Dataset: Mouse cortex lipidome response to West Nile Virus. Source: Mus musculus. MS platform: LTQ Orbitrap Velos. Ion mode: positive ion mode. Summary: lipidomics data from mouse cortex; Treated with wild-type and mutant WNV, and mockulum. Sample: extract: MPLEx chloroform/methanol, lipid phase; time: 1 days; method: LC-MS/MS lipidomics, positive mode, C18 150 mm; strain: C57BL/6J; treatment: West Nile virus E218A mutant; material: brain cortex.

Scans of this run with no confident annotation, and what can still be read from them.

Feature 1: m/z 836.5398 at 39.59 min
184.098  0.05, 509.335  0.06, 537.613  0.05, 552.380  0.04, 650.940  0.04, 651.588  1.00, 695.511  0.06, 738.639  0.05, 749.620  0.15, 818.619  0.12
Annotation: C46H79NO10P+; most likely C46H78NO10P as [M+H]+. No structure assigned. This scan alone may not settle the call.
Assigned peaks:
  552.380 = C31H55NO5P+

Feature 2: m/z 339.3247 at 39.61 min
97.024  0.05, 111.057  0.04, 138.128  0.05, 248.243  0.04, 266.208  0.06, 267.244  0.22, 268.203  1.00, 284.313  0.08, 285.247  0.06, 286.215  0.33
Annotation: Best ion formula, uncertain: C22H43O2+. Much of the strong signal is not assigned to this ion.

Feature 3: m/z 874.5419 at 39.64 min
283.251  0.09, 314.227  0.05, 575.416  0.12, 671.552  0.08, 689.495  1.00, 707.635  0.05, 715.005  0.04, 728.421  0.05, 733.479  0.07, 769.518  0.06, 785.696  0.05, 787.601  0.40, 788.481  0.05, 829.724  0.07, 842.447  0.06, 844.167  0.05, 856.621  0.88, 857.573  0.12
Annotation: Best ion formula, uncertain: C45H81NO13P+. This ion alone may not settle the call.

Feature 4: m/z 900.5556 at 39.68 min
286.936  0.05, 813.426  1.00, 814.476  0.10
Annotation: Ion formula C47H83NO13P+; adduct and structure open. This ion alone may not settle the call. Much of the strong signal is not assigned to this ion.

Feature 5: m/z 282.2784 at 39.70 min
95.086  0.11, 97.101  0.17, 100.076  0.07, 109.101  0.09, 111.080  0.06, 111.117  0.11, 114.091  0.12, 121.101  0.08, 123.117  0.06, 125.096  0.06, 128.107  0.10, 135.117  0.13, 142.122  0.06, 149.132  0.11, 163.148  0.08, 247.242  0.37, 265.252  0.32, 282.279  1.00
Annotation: A weak lead: FA 18:1 amide, C18H35NO, [M+H]+.
Assigned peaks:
  95.086 = C7H11+
  97.101 = C7H13+
  100.076 = C5H10NO+
  109.101 = C8H13+
  111.080 = C7H11O+
  111.117 = C8H15+
  114.091 = C6H12NO+
  121.101 = C9H13+
  123.117 = C9H15+
  125.096 = C8H13O+
  128.107 = C7H14NO+
  135.117 = C10H15+
  142.122 = C8H16NO+
  149.132 = C11H17+
  247.242 = C18H31+
  265.252 = C18H33O+
  282.279 = precursor

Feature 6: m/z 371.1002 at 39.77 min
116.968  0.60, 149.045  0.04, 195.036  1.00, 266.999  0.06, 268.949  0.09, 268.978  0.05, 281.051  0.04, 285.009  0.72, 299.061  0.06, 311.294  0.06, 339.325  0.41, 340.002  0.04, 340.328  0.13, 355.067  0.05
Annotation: Likely siloxane background ion. This scan alone may not settle the call.

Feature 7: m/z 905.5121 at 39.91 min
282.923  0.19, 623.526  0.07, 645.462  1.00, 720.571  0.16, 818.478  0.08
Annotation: C47H79NaO13P+; most likely C47H79O13P as [M+Na]+. No structure assigned. This scan alone may not settle the call.

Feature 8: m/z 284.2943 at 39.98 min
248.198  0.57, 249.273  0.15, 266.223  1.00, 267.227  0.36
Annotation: Best ion formula, uncertain: C18H38NO+. Much of the strong signal is not assigned to this ion.

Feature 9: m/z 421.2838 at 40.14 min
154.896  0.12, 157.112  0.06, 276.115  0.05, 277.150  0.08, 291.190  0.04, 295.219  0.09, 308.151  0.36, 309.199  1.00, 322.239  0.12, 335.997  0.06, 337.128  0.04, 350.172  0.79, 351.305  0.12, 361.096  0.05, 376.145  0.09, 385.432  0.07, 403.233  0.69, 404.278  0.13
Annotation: Ion formula C27H37N2O2+; adduct and structure open. This scan alone may not settle the call.

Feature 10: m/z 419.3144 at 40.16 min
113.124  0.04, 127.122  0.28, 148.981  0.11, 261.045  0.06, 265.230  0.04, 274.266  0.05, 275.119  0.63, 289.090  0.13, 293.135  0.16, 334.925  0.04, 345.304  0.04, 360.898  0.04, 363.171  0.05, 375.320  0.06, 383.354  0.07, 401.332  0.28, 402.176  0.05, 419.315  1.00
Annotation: Ion formula C26H43O4+; adduct and structure open. This scan alone may not settle the call. Much of the strong signal is not assigned to this ion.

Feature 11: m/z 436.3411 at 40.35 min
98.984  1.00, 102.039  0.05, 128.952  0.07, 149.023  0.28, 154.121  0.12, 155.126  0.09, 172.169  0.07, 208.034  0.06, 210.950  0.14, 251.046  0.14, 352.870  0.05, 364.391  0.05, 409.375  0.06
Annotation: Best ion formula, uncertain: C26H46NO4+. This ion alone may not settle the call. Much of the strong signal is not assigned to this ion.

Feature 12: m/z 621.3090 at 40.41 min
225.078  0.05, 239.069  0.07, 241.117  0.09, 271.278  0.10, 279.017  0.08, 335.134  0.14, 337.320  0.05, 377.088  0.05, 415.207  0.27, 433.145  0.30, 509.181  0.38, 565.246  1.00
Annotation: Ion formula C33H51O7P2+; adduct and structure open. This scan alone may not settle the call.

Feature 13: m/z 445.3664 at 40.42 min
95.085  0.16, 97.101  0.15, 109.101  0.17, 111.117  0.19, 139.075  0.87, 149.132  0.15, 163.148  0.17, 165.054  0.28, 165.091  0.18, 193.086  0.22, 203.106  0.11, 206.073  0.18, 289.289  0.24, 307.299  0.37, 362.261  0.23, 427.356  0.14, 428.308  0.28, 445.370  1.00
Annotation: Precursor loses H2O to 427.356. Small ions: 163.148 C12H19+, 149.132 C11H17+, 111.117 C8H15+, 109.101 C8H13+, 97.101 C7H13+, 95.085 C7H11+.

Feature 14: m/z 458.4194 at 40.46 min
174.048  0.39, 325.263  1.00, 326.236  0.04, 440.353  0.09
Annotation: Ion formula C27H56NO4+; adduct and structure open. This scan alone may not settle the call.

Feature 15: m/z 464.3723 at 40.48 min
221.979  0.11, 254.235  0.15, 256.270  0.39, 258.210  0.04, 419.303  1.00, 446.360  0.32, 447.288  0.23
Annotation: Best ion formula, uncertain: C28H50NO4+.

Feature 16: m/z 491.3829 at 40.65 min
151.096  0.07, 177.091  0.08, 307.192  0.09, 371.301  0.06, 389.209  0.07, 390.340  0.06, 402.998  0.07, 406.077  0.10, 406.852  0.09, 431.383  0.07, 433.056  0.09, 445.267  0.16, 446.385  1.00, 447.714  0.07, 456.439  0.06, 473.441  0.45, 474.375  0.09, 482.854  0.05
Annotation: Best ion formula, uncertain: C29H51N2O4+.
Assigned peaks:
  151.096 = C6H15O4+
  177.091 = C11H13O2+
  446.385 = C28H50N2O2+•

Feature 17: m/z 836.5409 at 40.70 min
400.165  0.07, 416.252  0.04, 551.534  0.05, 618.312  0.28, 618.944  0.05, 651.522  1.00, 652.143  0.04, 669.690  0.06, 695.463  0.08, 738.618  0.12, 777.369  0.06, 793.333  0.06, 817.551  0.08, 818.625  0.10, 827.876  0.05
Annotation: C46H79NO10P+; most likely C46H78NO10P as [M+H]+. No structure assigned. Likely class: Glycerophospholipids. This scan alone may not settle the call.
Assigned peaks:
  400.165 = C22H27NO4P+
  695.463 = C39H68O8P+

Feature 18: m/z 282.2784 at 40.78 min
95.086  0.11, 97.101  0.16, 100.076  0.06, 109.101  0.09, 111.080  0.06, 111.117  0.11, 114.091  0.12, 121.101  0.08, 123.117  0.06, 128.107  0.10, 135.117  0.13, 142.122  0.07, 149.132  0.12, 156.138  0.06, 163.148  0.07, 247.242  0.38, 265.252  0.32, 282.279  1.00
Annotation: A weak lead: FA 18:1 amide, C18H35NO, [M+H]+.
Assigned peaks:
  95.086 = C7H11+
  97.101 = C7H13+
  100.076 = C5H10NO+
  109.101 = C8H13+
  111.080 = C7H11O+
  111.117 = C8H15+
  114.091 = C6H12NO+
  121.101 = C9H13+
  123.117 = C9H15+
  128.107 = C7H14NO+
  135.117 = C10H15+
  142.122 = C8H16NO+
  149.132 = C11H17+
  156.138 = C9H18NO+
  247.242 = C18H31+
  265.252 = C18H33O+
  282.279 = precursor

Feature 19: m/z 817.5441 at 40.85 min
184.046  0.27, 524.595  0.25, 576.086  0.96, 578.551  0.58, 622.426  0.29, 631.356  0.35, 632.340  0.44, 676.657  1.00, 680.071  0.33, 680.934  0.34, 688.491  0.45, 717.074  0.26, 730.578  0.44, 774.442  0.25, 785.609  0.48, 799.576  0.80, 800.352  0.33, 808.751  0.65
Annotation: Best ion formula, uncertain: C48H73N4O7+. This ion alone may not settle the call.

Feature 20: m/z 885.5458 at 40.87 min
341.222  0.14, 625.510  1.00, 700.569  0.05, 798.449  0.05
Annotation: A weak lead: PI 38:5, C47H81O13P, [M+H]+. This scan alone may not settle the call.
Assigned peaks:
  341.222 = C19H34O3P+

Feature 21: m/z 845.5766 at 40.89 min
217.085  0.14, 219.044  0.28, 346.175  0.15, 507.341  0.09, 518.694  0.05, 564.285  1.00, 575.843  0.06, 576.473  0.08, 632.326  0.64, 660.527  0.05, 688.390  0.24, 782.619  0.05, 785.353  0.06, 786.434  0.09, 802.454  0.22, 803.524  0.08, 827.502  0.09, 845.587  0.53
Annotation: A weak lead: PC 40:9, C48H78NO8P, [M+NH4]+. This scan alone may not settle the call.
Assigned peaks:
  217.085 = C13H13O3+
  564.285 = C30H45O8P+•
  576.473 = C32H67NO5P+
  845.587 = precursor

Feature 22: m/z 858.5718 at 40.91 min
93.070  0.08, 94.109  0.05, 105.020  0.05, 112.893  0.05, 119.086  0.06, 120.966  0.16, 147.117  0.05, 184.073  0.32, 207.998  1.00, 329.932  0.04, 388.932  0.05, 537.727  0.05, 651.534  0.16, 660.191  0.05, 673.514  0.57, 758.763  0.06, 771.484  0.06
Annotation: Small ions: 147.117 C11H15+, 119.086 C9H11+, 93.070 C7H9+.

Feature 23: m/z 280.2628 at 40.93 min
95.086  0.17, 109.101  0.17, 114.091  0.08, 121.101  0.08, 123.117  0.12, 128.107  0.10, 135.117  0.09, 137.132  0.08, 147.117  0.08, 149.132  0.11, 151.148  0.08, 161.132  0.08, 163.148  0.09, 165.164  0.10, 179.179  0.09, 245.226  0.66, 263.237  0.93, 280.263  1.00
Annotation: Probably FA 18:2 amide, C18H33NO, as [M+H]+.
Assigned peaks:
  95.086 = C7H11+
  109.101 = C8H13+
  114.091 = C6H12NO+
  121.101 = C9H13+
  123.117 = C9H15+
  128.107 = C7H14NO+
  135.117 = C10H15+
  137.132 = C10H17+
  147.117 = C11H15+
  149.132 = C11H17+
  151.148 = C11H19+
  163.148 = C12H19+
  165.164 = C12H21+
  179.179 = C13H23+
  245.226 = C18H29+
  263.237 = C18H31O+
  280.263 = precursor

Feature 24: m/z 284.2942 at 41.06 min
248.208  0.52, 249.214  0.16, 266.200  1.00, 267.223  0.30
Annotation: Best ion formula, uncertain: C18H38NO+. Much of the strong signal is not assigned to this ion.

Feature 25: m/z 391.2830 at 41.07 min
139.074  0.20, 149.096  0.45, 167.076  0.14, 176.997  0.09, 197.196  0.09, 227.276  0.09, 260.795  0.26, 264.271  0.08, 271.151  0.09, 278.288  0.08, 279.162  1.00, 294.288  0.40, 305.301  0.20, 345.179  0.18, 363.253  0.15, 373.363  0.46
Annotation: C24H39O4+; most likely C24H38O4 as [M+H]+. No structure assigned.
